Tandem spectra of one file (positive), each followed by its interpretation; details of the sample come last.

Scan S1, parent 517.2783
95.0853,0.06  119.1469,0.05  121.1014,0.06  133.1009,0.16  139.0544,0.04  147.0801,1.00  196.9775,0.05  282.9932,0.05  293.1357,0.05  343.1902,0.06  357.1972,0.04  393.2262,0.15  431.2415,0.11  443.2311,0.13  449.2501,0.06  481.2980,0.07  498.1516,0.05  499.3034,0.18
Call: Small ions: 133.1009 C10H13+, 121.1014 C9H13+, 95.0853 C7H11+. No formula scored well. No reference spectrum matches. It comes off at 7.2 min.

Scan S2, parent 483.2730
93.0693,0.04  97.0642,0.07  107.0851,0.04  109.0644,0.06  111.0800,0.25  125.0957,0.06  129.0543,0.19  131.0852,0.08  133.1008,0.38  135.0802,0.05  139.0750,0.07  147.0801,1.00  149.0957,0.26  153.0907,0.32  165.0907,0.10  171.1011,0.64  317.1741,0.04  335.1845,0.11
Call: Tentative composition C29H39O6+. Estimated probability 0.56. It comes off at 7.2 min.
Assigned peaks: 93.0693: C7H9+ | 97.0642: C6H9O+ | 107.0851: C8H11+ | 109.0644: C7H9O+ | 111.0800: C7H11O+ | 125.0957: C8H13O+ | 129.0543: C6H9O3+ | 131.0852: C10H11+ | 133.1008: C10H13+ | 135.0802: C9H11O+ | 139.0750: C8H11O2+ | 147.0801: C10H11O+ | 149.0957: C10H13O+ | 153.0907: C9H13O2+ | 165.0907: C10H13O2+ | 171.1011: C9H15O3+ | 317.1741: C19H25O4+ | 335.1845: C19H27O5+
Candidates for C29H38O6 [M+H]+, with the chance of each: 11% C=CCC1OC(c2ccc(CCC)cc2)OC2C(C(O)CO)OC(c3ccc(CCC)cc3)OC12 | 89% not listed

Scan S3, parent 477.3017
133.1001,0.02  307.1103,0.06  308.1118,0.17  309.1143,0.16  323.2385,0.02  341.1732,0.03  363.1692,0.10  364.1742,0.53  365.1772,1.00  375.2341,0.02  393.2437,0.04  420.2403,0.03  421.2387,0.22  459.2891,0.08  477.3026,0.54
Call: Mass differences fit C4H8 to 421.2387. No formula scored well. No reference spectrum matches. It comes off at 7.0 min.

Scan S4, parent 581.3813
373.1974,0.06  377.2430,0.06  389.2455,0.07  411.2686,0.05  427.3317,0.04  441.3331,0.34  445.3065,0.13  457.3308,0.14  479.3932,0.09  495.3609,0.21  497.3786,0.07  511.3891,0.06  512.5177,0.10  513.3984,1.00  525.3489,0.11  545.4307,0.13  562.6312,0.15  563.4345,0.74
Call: Tentative composition C36H53O6+. It comes off at 7.3 min.

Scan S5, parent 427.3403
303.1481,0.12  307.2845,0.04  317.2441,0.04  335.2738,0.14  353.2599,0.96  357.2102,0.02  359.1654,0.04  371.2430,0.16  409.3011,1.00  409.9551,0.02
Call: Tentative composition C25H47O5+. A better scan would help confirm this. Much of the strong signal is not assigned to this ion. It comes off at 7.0 min.

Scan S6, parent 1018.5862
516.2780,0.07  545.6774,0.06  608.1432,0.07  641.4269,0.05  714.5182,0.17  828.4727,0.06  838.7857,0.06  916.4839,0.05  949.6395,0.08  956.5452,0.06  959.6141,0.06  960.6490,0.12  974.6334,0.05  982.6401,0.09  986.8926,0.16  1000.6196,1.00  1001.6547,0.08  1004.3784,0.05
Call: Tentative composition C58H84NO14+. Another ion of the same compound would help confirm this. It comes off at 7.2 min.

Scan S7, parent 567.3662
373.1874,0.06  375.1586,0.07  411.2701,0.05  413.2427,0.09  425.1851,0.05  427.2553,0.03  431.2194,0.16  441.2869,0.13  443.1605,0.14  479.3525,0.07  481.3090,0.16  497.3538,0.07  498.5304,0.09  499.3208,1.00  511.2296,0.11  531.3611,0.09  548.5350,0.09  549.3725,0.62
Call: Ion C35H51O6+, likely [M+H]+ of C35H50O6; structure open. A better scan would help confirm this. Estimated probability 0.79. It comes off at 7.2 min.
Assigned peaks: 479.3525: C32H47O3+ loss of C3H4O3 | 481.3090: C34H41O2+ loss of CH10O4 | 499.3208: C34H43O3+ loss of CH8O3

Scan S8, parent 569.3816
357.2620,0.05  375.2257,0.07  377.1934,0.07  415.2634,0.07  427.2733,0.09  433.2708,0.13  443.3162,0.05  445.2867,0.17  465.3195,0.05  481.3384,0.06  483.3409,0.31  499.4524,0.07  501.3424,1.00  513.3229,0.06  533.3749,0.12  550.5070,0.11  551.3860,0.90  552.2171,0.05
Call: Ion formula C35H53O6+; adduct and structure open. A better scan would help confirm this. Much of the strong signal is not assigned to this ion. It comes off at 7.1 min.

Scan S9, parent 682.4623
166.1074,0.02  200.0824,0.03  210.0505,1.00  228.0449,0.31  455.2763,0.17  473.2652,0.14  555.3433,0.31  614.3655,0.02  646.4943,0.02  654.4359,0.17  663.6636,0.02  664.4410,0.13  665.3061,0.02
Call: [M+H]+ of C36H63N3O9; a weak lead is Enniatin A, CCC(C)C1C(=O)OC(C(C)C)C(=O)N(C)C(C(C)CC)C(=O)OC(C(C)C)C(=O)N(C)C(C(C)CC)C(=O)OC(C(C)C)C(=O)N1C or something close to it. Likely class: Peptidomimetics. A better scan would help confirm this. Estimated probability 0.70. It comes off at 7.0 min.
Assigned peaks: 210.0505: C8H8N3O4+ | 228.0449: C4H10N3O8+
Candidates for C36H63N3O9 [M+H]+, with the chance of each: 70% Enniatin A, CCC(C)C1C(=O)OC(C(C)C)C(=O)N(C)C(C(C)CC)C(=O)OC(C(C)C)C(=O)N(C)C(C(C)CC)C(=O)OC(C(C)C)C(=O)N1C | 30% not listed

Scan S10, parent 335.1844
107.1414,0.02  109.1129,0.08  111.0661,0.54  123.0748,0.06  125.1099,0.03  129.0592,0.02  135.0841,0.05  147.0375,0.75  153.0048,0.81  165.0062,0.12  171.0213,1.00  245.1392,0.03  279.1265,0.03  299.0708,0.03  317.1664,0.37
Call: Ion formula C19H27O5+; adduct and structure open. Another ion of the same compound would help confirm this. Much of the strong signal is not assigned to this ion. It comes off at 7.2 min.

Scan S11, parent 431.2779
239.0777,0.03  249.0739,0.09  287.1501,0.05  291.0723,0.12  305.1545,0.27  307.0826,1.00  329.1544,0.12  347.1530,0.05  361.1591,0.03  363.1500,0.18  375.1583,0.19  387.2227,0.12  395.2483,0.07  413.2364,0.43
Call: Ion formula C26H39O5+; adduct and structure open. A better scan would help confirm this. Much of the strong signal is not assigned to this ion. It comes off at 7.3 min.

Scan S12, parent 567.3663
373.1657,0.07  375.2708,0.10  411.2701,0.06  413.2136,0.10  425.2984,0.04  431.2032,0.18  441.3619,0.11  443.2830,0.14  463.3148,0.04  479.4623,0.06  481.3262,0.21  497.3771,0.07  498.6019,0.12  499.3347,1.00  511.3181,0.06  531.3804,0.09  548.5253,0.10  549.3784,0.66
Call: Ion formula C35H51O6+; adduct and structure open. A better scan would help confirm this. Much of the strong signal is not assigned to this ion. It comes off at 7.0 min.

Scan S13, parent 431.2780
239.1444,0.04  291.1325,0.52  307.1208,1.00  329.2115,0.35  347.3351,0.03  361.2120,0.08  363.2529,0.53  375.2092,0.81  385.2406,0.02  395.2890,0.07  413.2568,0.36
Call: Ion formula C26H39O5+; adduct and structure open. A better scan would help confirm this. Much of the strong signal is not assigned to this ion. It comes off at 7.1 min.

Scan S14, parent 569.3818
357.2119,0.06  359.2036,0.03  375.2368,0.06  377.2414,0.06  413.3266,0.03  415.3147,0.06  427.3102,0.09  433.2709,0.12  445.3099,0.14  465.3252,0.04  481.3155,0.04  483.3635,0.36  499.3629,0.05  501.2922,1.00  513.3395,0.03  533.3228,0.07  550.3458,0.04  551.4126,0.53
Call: Ion formula C35H53O6+; adduct and structure open. A better scan would help confirm this. Much of the strong signal is not assigned to this ion. It comes off at 7.2 min.

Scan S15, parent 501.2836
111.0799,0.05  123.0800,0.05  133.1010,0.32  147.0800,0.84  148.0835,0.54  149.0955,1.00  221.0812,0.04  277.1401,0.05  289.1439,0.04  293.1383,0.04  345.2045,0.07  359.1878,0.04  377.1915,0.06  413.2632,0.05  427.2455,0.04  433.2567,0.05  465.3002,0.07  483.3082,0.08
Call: Ion C29H41O7+, likely [M+H]+ of C29H40O7; structure open. Estimated probability 0.74. It comes off at 7.1 min.
Assigned peaks: 111.0799: C7H11O+ | 123.0800: C8H11O+ | 133.1010: C10H13+ | 147.0800: C10H11O+ | 149.0955: C10H13O+ | 289.1439: C17H21O4+ | 345.2045: C21H29O4+ | 433.2567: C25H37O6+ loss of C4H4O

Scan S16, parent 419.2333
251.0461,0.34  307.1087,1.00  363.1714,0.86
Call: [M+H]+ of C24H35O4P; a weak lead is CC(C)(C)c1ccc(OP(=O)(O)Oc2ccccc2C(C)(C)C)c(C(C)(C)C)c1 or something close to it. Estimated probability 0.50. It comes off at 7.1 min.
Assigned peaks: 251.0461: C12H12O4P+ | 307.1087: C16H20O4P+ | 363.1714: C20H28O4P+ loss of C4H8
Candidates for C24H35O4P [M+H]+, with the chance of each: 22% CC(C)(C)c1ccc(OP(=O)(O)Oc2ccccc2C(C)(C)C)c(C(C)(C)C)c1 | 5% CC(C)(C)c1ccc(OP(=O)(O)Oc2ccc(C(C)(C)C)cc2C(C)(C)C)cc1 (in silico) | 73% not listed

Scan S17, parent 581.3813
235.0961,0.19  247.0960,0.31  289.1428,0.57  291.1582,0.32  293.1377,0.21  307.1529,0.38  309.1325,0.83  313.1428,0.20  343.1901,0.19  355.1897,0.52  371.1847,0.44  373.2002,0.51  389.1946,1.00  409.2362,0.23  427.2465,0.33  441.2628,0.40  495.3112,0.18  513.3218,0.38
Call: Tentative composition C36H53O6+. Estimated probability 0.58. It comes off at 7.3 min.
Assigned peaks: 235.0961: C13H15O4+ | 247.0960: C14H15O4+ | 289.1428: C17H21O4+ | 291.1582: C17H23O4+ | 293.1377: C16H21O5+ | 307.1529: C17H23O5+ | 309.1325: C16H21O6+ | 313.1428: C19H21O4+ | 343.1901: C21H27O4+ | 355.1897: C22H27O4+ | 371.1847: C22H27O5+ | 373.2002: C22H29O5+ | 389.1946: C22H29O6+ | 409.2362: C26H33O4+ | 427.2465: C26H35O5+ | 441.2628: C27H37O5+ | 495.3112: C31H43O5+ loss of C5H10O | 513.3218: C31H45O6+ loss of C5H8

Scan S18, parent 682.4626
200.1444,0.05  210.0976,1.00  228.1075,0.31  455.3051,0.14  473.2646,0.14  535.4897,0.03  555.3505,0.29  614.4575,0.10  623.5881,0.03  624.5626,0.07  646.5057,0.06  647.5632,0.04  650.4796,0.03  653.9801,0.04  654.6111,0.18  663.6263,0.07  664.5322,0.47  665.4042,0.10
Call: [M+H]+ of C36H63N3O9; a weak lead is Enniatin A, CCC(C)C1C(=O)OC(C(C)C)C(=O)N(C)C(C(C)CC)C(=O)OC(C(C)C)C(=O)N(C)C(C(C)CC)C(=O)OC(C(C)C)C(=O)N1C or something close to it. Likely class: Peptidomimetics. A better scan would help confirm this. Estimated probability 0.70. It comes off at 7.2 min.
Assigned peaks: 210.0976: C7H16NO6+ | 228.1075: C7H18NO7+ | 555.3505: C30H51O9+
Candidates for C36H63N3O9 [M+H]+, with the chance of each: 70% Enniatin A, CCC(C)C1C(=O)OC(C(C)C)C(=O)N(C)C(C(C)CC)C(=O)OC(C(C)C)C(=O)N(C)C(C(C)CC)C(=O)OC(C(C)C)C(=O)N1C | 30% not listed

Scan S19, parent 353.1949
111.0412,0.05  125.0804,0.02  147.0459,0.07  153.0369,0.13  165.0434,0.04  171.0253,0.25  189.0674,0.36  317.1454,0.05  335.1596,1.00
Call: Ion formula C19H29O6+; adduct and structure open. A better scan would help confirm this. Much of the strong signal is not assigned to this ion. It comes off at 7.1 min.

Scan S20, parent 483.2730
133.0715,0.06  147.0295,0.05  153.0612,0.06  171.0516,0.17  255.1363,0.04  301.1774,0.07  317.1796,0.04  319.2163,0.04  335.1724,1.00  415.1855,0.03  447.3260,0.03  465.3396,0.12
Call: Tentative composition C29H39O6+. Another ion of the same compound would help confirm this. Much of the strong signal is not assigned to this ion. It comes off at 7.2 min.

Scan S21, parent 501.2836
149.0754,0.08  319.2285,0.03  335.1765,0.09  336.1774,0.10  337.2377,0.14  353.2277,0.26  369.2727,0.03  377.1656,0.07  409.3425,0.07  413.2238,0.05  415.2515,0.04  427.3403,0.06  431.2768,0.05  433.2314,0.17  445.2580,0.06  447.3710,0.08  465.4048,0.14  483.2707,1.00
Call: Tentative composition C29H41O7+. Estimated probability 0.79. It comes off at 7.1 min.
Assigned peaks: 337.2377: C20H33O4+ | 431.2768: C26H39O5+ loss of C3H2O2 | 445.2580: C26H37O6+ loss of C3H4O | 483.2707: C29H39O6+ loss of H2O

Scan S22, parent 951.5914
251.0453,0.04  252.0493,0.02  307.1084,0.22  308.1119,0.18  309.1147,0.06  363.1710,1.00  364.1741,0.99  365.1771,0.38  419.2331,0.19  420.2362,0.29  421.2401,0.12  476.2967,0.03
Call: Tentative composition C56H87O8P2+. What was isolated is the M+2 isotope of that ion. Estimated probability 0.66. It comes off at 7.0 min.

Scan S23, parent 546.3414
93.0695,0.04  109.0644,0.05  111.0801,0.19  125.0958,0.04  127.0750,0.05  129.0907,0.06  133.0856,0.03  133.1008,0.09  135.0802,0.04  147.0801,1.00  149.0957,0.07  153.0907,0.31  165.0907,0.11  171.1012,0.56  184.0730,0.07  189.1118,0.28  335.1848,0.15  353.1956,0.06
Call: Tentative composition C31H48NO7+. Estimated probability 0.57. It comes off at 7.2 min.
Assigned peaks: 109.0644: C7H9O+ | 111.0801: C7H11O+ | 125.0958: C8H13O+ | 127.0750: C7H11O2+ | 129.0907: C7H13O2+ | 133.1008: C10H13+ | 135.0802: C9H11O+ | 147.0801: C10H11O+ | 149.0957: C10H13O+ | 153.0907: C9H13O2+ | 165.0907: C10H13O2+ | 171.1012: C9H15O3+ | 189.1118: C9H17O4+ | 335.1848: C19H27O5+ | 353.1956: C19H29O6+

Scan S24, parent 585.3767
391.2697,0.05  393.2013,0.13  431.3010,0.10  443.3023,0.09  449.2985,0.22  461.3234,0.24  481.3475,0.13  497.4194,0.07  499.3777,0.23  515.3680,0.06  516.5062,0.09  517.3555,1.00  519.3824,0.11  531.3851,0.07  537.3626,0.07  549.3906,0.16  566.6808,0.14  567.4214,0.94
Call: Ion formula C35H53O7+; adduct and structure open. A better scan would help confirm this. Much of the strong signal is not assigned to this ion. It comes off at 7.1 min.

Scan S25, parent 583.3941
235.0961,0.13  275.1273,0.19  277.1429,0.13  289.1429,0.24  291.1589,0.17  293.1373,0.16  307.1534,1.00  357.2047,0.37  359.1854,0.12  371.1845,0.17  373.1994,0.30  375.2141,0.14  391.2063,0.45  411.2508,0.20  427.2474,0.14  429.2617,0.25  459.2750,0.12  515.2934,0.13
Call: No formula scored well. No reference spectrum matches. It comes off at 7.1 min.

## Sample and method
Source given for the study: soil microbial community
MS platform: LTQ Orbitrap Velos Pro
Preparation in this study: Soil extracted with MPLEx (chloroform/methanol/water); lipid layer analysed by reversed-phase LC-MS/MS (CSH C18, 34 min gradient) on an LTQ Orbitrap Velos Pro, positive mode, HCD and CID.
Study design: Arid grassland soil was dried at 45 C for 7 days to simulate summer drought, then wet to 19% water content. The soil lipidome was profiled over the first 180 min after wet-up, compared with the dry soil at 0 min.
Time: 30 min after wet-up
Treatment: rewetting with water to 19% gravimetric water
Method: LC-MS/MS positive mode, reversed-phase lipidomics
Material: arid grassland soil
Dataset: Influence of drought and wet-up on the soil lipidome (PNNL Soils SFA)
Keywords: soil lipidomics, drought, wet-up
Repository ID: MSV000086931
